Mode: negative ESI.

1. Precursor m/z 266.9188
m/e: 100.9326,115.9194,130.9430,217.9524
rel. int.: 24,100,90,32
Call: Reads as inorganic or metal-containing ion. Confidence 0.80. The spectrum may be mixed. Retention 10.9 min. CE 40.

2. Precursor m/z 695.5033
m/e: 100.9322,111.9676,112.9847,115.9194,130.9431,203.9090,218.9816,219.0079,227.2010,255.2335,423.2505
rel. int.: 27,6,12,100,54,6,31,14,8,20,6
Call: Reads as inorganic or metal-containing ion. Confidence 0.80. Retention 10.9 min. CE 40.

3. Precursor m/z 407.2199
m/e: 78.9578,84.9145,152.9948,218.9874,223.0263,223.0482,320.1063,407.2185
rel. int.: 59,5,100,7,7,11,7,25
ann: O3P-,-,C3H6O5P-,-,-,-,-,C19H36O7P- precursor
Call: Probably LPA 16:1, C19H37O7P, as [M-H]-. Confidence 0.84. Retention 10.9 min. CE 40.

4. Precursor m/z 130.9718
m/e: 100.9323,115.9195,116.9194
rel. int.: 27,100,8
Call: Reads as inorganic or metal-containing ion. Confidence 0.80. The spectrum may be mixed. Retention 10.9 min. CE 40.

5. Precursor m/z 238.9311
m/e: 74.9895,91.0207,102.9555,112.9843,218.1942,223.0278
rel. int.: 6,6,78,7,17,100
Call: Probably not a sample metabolite as such: salt cluster ion, C3H3O6ClNa3-. Confidence 0.93. Retention 10.9 min. CE 40.

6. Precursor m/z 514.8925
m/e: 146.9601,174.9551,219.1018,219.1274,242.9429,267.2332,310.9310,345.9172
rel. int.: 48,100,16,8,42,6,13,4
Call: Reads as inorganic or metal-containing ion. A better scan would help confirm this. Confidence 0.78. Retention 10.9 min. CE 40.

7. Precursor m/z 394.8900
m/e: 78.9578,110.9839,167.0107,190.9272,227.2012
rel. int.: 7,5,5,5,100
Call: Reads as inorganic or metal-containing ion. A better scan would help confirm this. Confidence 0.78. The spectrum may be mixed. Retention 10.9 min. CE 40.

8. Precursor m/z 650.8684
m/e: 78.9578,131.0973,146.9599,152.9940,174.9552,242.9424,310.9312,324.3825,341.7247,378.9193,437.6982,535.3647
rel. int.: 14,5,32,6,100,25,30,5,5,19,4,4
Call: Reads as inorganic or metal-containing ion. Confidence 0.80. Retention 11.0 min. CE 40.

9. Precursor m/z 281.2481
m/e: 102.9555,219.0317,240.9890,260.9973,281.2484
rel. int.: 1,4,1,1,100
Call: Composition C18H33O2-; not identified further. May be an in-source fragment. Retention 11.0 min. CE 40.

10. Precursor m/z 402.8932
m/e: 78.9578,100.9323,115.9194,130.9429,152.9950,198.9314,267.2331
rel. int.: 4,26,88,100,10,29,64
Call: Reads as inorganic or metal-containing ion. Confidence 0.80. The spectrum may be mixed. Retention 11.0 min. CE 40.

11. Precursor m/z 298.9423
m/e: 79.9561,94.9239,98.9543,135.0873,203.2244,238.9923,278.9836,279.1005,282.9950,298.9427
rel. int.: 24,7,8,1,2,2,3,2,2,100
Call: Reads as inorganic or metal-containing ion. Confidence 0.80. Retention 11.0 min. CE 40.

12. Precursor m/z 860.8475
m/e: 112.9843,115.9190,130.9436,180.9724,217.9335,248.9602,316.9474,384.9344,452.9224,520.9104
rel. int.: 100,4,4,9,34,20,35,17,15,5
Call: Probably not a sample metabolite as such: salt cluster ion, C13H9O22F6Na10-. Confidence 0.63. Retention 11.0 min. CE 40.

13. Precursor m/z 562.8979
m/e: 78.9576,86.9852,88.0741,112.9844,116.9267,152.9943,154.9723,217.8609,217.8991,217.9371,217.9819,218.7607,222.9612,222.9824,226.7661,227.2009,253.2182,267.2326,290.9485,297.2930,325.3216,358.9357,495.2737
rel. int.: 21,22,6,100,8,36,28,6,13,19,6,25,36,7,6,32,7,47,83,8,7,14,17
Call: Reads as inorganic or metal-containing ion. Confidence 0.80. Retention 11.0 min. CE 40.

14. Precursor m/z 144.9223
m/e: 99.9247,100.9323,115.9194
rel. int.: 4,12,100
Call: Probably not a sample metabolite as such: iron adduct ion, FeC2HO4-. Confidence 0.96. Retention 11.0 min. CE 40.

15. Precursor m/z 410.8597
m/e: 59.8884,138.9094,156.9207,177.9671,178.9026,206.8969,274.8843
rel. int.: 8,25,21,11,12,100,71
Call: Reads as inorganic or metal-containing ion. Confidence 0.80. Retention 11.0 min. CE 40.

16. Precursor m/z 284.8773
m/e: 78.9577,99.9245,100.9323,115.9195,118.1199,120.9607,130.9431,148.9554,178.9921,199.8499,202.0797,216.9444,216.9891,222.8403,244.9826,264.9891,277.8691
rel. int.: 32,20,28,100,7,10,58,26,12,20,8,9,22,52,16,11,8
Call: Reads as inorganic or metal-containing ion. Confidence 0.80. Retention 11.0 min. CE 40.

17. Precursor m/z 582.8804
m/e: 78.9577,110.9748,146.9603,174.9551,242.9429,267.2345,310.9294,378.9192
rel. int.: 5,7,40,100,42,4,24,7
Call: Reads as inorganic or metal-containing ion. Confidence 0.80. Retention 11.0 min. CE 40.

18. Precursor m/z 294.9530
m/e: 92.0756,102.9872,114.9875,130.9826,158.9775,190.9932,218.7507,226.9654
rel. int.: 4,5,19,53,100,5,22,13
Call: Reads as inorganic or metal-containing ion. Confidence 0.80. Retention 11.0 min. CE 40.

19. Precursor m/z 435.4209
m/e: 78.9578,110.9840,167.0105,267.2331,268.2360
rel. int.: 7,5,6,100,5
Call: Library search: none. Formula candidates: C29H55O2- (score 0.66, explains 47%). Top candidate: [M-H]- of C29H56O2. The spectrum may be mixed. Retention 11.0 min. CE 40.

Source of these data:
Organism or sample type: Edwardsiella tarda
Instrument: Agilent 6470A
This injection: material: Bacterial cells; treatment: control (no arginine); strain: ATCC 15947; time: 5 h; medium: M9 minimal medium; chromatography: Normal phase; Agilent ZORBAX Eclipse Plus C18 (100 x 2.1 mm, 3.5 µm)
Project: Impact of Exogenous Arginine Addition on the Bacterial Metabolome
Accession: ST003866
